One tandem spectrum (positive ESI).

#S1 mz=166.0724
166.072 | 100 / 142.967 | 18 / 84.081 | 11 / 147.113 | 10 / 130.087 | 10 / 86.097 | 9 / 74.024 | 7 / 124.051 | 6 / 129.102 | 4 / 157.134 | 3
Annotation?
Ion formula probably C6H8N5O+. Retention time: 2.4 min.

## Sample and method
MS platform: Q Exactive
Material: sewage sludge
Method: iterative inclusion list acquisition
Dataset: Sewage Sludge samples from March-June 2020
